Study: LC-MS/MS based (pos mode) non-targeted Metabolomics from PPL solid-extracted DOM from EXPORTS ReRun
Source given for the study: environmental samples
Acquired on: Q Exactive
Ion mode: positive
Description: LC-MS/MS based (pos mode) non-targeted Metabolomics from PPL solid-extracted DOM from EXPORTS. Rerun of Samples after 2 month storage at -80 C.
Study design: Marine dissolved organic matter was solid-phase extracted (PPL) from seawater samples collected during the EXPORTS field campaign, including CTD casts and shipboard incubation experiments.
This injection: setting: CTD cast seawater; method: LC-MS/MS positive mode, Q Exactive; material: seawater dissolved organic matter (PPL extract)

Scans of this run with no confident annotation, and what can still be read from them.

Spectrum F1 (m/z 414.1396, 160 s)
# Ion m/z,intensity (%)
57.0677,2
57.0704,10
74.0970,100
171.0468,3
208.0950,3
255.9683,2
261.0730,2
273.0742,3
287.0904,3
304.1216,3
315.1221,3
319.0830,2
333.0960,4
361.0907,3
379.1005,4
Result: Low-mass fragments fit 74.0970 C4H12N+, 57.0704 C4H9+.

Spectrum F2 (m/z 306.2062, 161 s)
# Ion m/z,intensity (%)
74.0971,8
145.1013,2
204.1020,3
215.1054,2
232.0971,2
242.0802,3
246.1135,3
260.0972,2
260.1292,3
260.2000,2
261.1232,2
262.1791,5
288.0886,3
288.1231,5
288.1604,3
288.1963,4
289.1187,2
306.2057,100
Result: Composition C18H28NO3+; not identified further. A better scan would help confirm this.

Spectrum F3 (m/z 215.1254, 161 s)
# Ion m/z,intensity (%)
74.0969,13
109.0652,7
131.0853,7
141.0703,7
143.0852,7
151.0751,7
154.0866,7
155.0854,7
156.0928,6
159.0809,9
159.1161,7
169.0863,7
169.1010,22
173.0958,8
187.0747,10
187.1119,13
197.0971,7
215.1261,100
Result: Composition C9H20NaO4+; not identified further. This ion alone may not settle the call.

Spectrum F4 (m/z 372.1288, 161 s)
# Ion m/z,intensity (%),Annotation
57.0707,10,C4H9+
74.0970,100,
75.1001,4,
110.0599,3,
145.0646,3,
147.0800,4,
157.1003,4,
175.0760,4,C11H11O2+ (C5H11NO7 lost)
182.0812,4,
217.0867,3,
245.0811,4,C14H13O4+ (C2H9NO5 lost)
273.1112,5,
291.0860,4,
291.1234,5,
303.3289,3,
319.1165,4,
337.0901,3,
337.1283,5,
Result: Composition C16H22NO9+; not identified further. A better scan would help confirm this. Estimated probability 0.92.

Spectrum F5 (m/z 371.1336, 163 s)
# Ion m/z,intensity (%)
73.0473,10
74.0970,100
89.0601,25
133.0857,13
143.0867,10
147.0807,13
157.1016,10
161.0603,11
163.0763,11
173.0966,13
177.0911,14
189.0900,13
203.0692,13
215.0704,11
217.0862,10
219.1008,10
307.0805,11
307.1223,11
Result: Likely formula C17H22O9 ([M+H]+, ion C17H23O9+).

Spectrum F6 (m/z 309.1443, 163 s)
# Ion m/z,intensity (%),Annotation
145.1010,14,C11H13+ (C4H8N2O5 lost)
147.0804,20,C10H11O+ (C5H10N2O4 lost)
159.0803,14,C11H11O+ (C4H10N2O4 lost)
161.0599,14,C10H9O2+ (C5H12N2O3 lost)
173.0961,20,C12H13O+ (C3H8N2O4 lost)
175.0753,19,C11H11O2+ (C4H10N2O3 lost)
189.0907,17,C12H13O2+ (C3H8N2O3 lost)
203.0695,23,
203.1065,16,C13H15O2+ (C2H6N2O3 lost)
217.0854,25,
218.1645,18,
218.1912,17,
245.0819,16,C14H13O4+ (CH8N2O lost)
263.0968,16,
263.1386,26,
291.0952,14,
291.1325,38,
309.1437,100,C15H21N2O5+ (precursor)
Result: Tentative composition C15H21N2O5+. A better scan would help confirm this. Estimated probability 0.87.

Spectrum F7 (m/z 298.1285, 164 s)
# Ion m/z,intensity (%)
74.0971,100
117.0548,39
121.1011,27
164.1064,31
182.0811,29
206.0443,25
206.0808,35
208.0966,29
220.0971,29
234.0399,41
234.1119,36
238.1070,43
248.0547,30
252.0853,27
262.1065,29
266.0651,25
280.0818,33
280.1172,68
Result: Composition C14H20NO6+; not identified further.

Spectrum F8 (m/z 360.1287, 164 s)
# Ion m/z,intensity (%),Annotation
57.0704,9,C4H9+
74.0970,100,C4H12N+
112.0388,4,C5H6NO2+
147.0807,5,C10H11O+
159.0815,4,C11H11O+
163.0755,5,C10H11O2+ (C5H11NO7 lost)
200.8922,4,
216.1022,4,C13H14NO2+ (C2H8O7 lost)
233.0784,4,
279.0866,6,C14H15O6+ (CH7NO3 lost)
297.0940,5,
307.0789,6,
307.1176,5,
308.0903,4,
325.0893,5,
325.1291,6,
342.1428,7,
343.0963,5,
Result: Tentative composition C15H22NO9+. This ion alone may not settle the call. Estimated probability 0.89.

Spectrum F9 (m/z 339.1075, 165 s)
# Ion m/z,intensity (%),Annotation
74.0970,74,
147.0804,34,C10H11O+ (C6H8O7 lost)
157.1019,34,C12H13+ (C4H6O8 lost)
159.0805,33,C11H11O+ (C5H8O7 lost)
173.0960,35,C12H13O+ (C4H6O7 lost)
187.0753,38,C12H11O2+ (C4H8O6 lost)
189.0910,32,C12H13O2+ (C4H6O6 lost)
201.0912,35,C13H13O2+ (C3H6O6 lost)
203.1071,33,C13H15O2+ (C3H4O6 lost)
229.0868,37,C14H13O3+ (C2H6O5 lost)
247.0971,40,C14H15O4+ (C2H4O4 lost)
251.1396,100,
257.0807,31,C15H13O4+ (CH6O4 lost)
275.0941,35,
321.1039,40,
321.1451,48,
324.1681,97,
339.1116,51,C16H19O8+ (precursor)
Result: Likely formula C16H18O8 ([M+H]+, ion C16H19O8+). Estimated probability 0.81.

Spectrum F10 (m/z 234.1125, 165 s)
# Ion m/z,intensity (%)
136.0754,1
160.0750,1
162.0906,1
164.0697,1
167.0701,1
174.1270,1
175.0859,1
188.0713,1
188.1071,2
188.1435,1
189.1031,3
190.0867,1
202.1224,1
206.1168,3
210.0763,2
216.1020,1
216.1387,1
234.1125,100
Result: Composition C13H16NO3+; not identified further. A better scan would help confirm this.

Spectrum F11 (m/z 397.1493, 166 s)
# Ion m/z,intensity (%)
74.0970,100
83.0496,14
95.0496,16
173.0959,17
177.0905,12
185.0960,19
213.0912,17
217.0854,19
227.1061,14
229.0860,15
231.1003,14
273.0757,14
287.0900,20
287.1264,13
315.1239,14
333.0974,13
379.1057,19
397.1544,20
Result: Tentative composition C19H25O9+. A better scan would help confirm this.

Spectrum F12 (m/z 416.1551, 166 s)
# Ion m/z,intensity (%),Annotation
57.0704,10,C4H9+
67.8854,3,
74.0970,100,
75.1004,3,
95.0572,2,
109.0642,3,
171.0799,2,
201.0905,3,
229.0840,3,
289.1053,4,
291.1213,3,
303.3244,4,
317.1004,4,
335.1110,6,
363.1048,5,
381.1176,5,
Result: Tentative composition C18H26NO10+. A better scan would help confirm this. Estimated probability 0.87.

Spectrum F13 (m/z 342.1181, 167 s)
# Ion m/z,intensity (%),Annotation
57.0705,8,C4H9+
74.0970,100,C4H12N+
83.0500,7,C5H7O+
189.0917,10,C12H13O2+ (C3H7NO6 lost)
208.0961,7,
217.0868,8,C13H13O3+ (C2H7NO5 lost)
221.9498,12,
232.0965,8,C13H14NO3+ (C2H6O5 lost)
233.1183,7,C14H17O3+ (CH3NO5 lost)
234.1114,10,
250.1083,8,C13H16NO4+ (C2H4O4 lost)
278.1031,15,C14H16NO5+ (CH2O2 + H2O lost)
282.0984,7,C13H16NO6+ (C2H4O2 lost)
292.0818,9,C14H14NO6+ (CH6O2 lost)
296.1132,11,C14H18NO6+ (CH2O2 lost)
306.0969,8,
324.1100,18,
325.1275,9,
Result: Likely formula C15H19NO8 ([M+H]+, ion C15H20NO8+). Estimated probability 0.83.

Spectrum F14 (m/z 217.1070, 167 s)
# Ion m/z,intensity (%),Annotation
55.0550,12,C4H7+ (C6H10O5 lost)
83.0496,22,C5H7O+ (C5H10O4 lost)
89.0598,13,C4H9O2+ (C6H8O3 lost)
101.0599,17,C5H9O2+ (C5H8O3 lost)
111.0444,76,C6H7O2+ (C4H10O3 lost)
129.0701,14,
143.0851,29,
145.1007,13,
147.0807,11,
155.0703,100,C8H11O3+ (C2H6O2 lost)
161.0961,19,
171.0802,21,
171.1170,29,
173.0814,62,C8H13O4+ (C2H4O lost)
175.0751,13,
189.0548,15,
189.0902,21,
217.1037,26,
Result: Tentative composition C10H17O5+. Estimated probability 0.72.

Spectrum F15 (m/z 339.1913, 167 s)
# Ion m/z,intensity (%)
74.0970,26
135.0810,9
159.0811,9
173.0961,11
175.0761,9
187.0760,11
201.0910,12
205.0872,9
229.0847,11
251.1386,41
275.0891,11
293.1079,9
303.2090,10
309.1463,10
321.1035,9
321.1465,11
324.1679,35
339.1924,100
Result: Low-mass fragments fit 173.0961 C12H13O+, 135.0810 C9H11O+, 74.0970 C4H12N+.

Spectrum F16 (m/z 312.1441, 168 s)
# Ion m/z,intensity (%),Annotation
74.0242,23,C2H4NO2+
74.0970,57,C4H12N+
85.0650,23,C5H9O+
147.0809,21,C10H11O+ (C5H11NO5 lost)
165.0914,24,C10H13O2+ (C5H9NO4 lost)
175.0754,41,C11H11O2+ (C4H11NO4 lost)
192.1015,15,C11H14NO2+ (C4H8O4 lost)
202.0855,13,
206.0807,15,
206.1172,15,C12H16NO2+ (C3H6O4 lost)
207.1019,38,C12H15O3+ (C3H7NO3 lost)
217.9616,23,
238.1066,17,
248.0924,19,C13H14NO4+ (C2H8O2 lost)
266.1029,18,C13H16NO5+ (C2H6O lost)
266.1378,62,
294.0957,18,
312.1434,100,C15H22NO6+ (precursor)
Result: Likely formula C15H21NO6 ([M+H]+, ion C15H22NO6+). Estimated probability 0.93.
Ranked candidates for C15H21NO6 [M+H]+: 0.40 Domoic acid, CC(=CC=CC(C)C(=O)O)C1CNC(C(=O)O)C1CC(=O)O | 0.60 other

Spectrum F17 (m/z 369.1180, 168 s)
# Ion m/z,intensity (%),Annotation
74.0970,100,
95.0494,19,C6H7O+
105.0701,16,C8H9+
175.0751,16,C11H11O2+ (C6H10O7 lost)
185.0967,17,C13H13O+ (C4H8O8 lost)
189.0901,21,
201.0908,16,C13H13O2+ (C4H8O7 lost)
203.0705,16,C12H11O3+ (C5H10O6 lost)
217.0857,25,C13H13O3+ (C4H8O6 lost)
231.1013,21,C14H15O3+ (C3H6O6 lost)
245.0801,16,
259.0962,17,
277.1086,20,C15H17O5+ (C2H4O4 lost)
287.0921,18,C16H15O5+ (CH6O4 lost)
305.1038,25,C16H17O6+ (CH2O2 + H2O lost)
323.1163,19,
351.1121,23,
369.1174,15,C17H21O9+ (precursor)
Result: Likely formula C17H20O9 ([M+H]+, ion C17H21O9+). Estimated probability 0.84.

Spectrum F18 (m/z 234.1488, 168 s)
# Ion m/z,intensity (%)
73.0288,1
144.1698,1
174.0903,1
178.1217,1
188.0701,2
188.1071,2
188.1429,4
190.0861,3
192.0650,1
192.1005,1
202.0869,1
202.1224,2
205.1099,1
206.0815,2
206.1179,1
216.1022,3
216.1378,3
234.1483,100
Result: Composition C14H20NO2+; not identified further. A better scan would help confirm this.

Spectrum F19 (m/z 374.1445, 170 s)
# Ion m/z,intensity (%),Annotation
57.0706,8,C4H9+
67.9027,3,
74.0971,100,C4H12N+
103.0578,3,
138.0547,5,C7H8NO2+
177.0924,4,
218.1899,22,
231.0660,4,
233.0832,4,
247.0963,5,C14H15O4+ (C2H9NO5 lost)
275.0923,5,C15H15O5+ (CH9NO4 lost)
293.1011,9,
296.1933,3,
303.3317,5,
311.1129,6,C15H19O7+ (CH5NO2 lost)
321.0964,8,
339.1054,8,
Result: Tentative composition C16H24NO9+. This ion alone may not settle the call. Estimated probability 0.85.

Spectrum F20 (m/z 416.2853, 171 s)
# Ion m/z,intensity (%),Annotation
57.0705,9,C4H9+
74.0970,100,
89.0601,20,C4H9O2+
133.0858,11,C6H13O3+
157.1003,2,
173.0944,2,
176.2059,2,
201.0919,2,
203.0728,2,
211.0748,2,
289.1078,5,
307.1165,3,
317.1010,4,
321.0942,3,
335.1119,4,
353.1244,3,
381.1166,3,
398.1219,3,
Result: Tentative composition C18H42NO9+. Estimated probability 0.50.

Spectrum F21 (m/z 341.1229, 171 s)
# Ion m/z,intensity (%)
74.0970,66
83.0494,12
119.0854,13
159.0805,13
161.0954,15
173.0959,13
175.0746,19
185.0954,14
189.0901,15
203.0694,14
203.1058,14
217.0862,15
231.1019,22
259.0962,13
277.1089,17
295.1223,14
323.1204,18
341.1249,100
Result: Tentative composition C16H21O8+. A better scan would help confirm this.

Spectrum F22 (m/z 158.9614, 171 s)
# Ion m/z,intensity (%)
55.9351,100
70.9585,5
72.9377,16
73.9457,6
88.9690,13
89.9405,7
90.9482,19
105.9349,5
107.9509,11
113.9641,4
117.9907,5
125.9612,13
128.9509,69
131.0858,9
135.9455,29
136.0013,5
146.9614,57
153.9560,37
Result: Reads as inorganic or metal-containing ion. Estimated probability 0.80.

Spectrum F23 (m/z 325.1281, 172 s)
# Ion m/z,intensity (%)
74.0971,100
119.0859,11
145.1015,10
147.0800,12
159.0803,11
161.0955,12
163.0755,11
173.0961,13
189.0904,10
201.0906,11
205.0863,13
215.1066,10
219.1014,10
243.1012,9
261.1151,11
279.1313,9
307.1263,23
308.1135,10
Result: Tentative composition C16H21O7+. A better scan would help confirm this.

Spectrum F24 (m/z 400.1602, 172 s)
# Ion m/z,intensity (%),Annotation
57.0707,10,C4H9+
74.0970,100,C4H12N+
95.0494,3,
125.0602,3,
189.0909,3,
217.0838,2,
218.2035,9,
255.1005,3,
259.0944,3,
273.1112,4,
287.0923,4,
301.1074,3,
319.0794,3,
319.1160,4,
337.1258,3,
347.1113,4,
365.1241,4,C18H21O8+ (H2O + NH3 lost)
395.7982,2,
Result: Tentative composition C18H26NO9+. Estimated probability 0.73.

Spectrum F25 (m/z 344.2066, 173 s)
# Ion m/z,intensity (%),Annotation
57.0706,12,C4H9+
74.0970,100,C4H12N+
81.0704,5,C6H9+
88.0399,14,C3H6NO2+
93.0705,6,C7H9+
119.0858,5,C9H11+
123.1167,6,C9H15+
126.0552,5,C6H8NO2+
151.0751,4,C9H11O2+ (C8H19NO4 lost)
168.1025,6,C9H14NO2+ (C8H16O4 lost)
182.0820,4,C9H12NO3+ (C8H18O3 lost)
210.1481,9,
218.1209,5,
218.1417,26,
263.0909,8,
281.1022,8,
303.3280,8,
309.0959,6,
Result: Tentative composition C17H30NO6+. A better scan would help confirm this. Estimated probability 0.78.
